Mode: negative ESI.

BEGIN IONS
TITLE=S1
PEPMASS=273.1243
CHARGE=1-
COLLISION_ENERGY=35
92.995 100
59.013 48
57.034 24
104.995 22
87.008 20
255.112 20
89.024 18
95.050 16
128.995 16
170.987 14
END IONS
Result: Best ion formula, uncertain: C15H17N2O3-. Another ion of the same compound would help confirm this. Some main peaks are unassigned, so the spectrum may be mixed. The spectrum may be mixed. Elutes at 7.2 min.

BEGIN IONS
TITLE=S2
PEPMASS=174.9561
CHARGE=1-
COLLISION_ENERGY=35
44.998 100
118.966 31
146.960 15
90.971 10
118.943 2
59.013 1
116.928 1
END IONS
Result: Reads as inorganic or metal-containing ion. Elutes at 7.2 min.

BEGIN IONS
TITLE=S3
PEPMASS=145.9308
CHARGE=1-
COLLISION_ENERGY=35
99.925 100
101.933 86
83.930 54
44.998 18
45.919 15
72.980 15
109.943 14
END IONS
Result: Reads as inorganic or metal-containing ion. Elutes at 7.2 min.

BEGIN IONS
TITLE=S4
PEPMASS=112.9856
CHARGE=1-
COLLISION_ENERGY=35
68.995 100 CF3- loss of CO2
44.998 60
112.985 1 C2F3O2- (precursor)
END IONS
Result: [M-H]- of C2HF3O2, probably Trifluoroacetic acid, O=C(O)C(F)(F)F. Likely class: Carboxylic acids and derivatives. Elutes at 7.2 min.
Candidates for C2HF3O2 [M-H]-, with the chance of each: Trifluoroacetic acid, O=C(O)C(F)(F)F, p=0.81; none of these, p=0.19

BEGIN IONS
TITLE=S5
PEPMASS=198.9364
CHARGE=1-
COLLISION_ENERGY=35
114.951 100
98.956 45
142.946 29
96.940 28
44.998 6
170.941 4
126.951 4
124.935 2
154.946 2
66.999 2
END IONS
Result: Reads as inorganic or metal-containing ion. Elutes at 7.1 min.

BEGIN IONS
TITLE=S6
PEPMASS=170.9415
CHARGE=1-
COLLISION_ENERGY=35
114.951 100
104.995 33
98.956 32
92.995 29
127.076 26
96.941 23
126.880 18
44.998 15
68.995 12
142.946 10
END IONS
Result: No annotation. The spectrum may be mixed. Elutes at 7.2 min.

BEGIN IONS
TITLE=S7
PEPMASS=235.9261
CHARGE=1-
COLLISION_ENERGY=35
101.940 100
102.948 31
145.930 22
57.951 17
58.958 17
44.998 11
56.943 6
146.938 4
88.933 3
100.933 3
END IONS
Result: Reads as inorganic or metal-containing ion. Elutes at 7.2 min.

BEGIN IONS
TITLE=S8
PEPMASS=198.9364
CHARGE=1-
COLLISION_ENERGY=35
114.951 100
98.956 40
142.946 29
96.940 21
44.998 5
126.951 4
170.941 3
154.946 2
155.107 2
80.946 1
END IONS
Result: Reads as inorganic or metal-containing ion. Elutes at 7.2 min.

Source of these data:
Organism or sample type: Homo sapiens
Mass spectrometer: Thermo Orbitrap Fusion Lumos Tribrid
Material: bone marrow serum
Clinical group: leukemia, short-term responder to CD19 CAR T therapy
Method: reversed-phase negative
Treatment: CD19 CAR T cell therapy
Time: day 28 after CAR T infusion
Run details: sample source: Bone marrow serum
Project: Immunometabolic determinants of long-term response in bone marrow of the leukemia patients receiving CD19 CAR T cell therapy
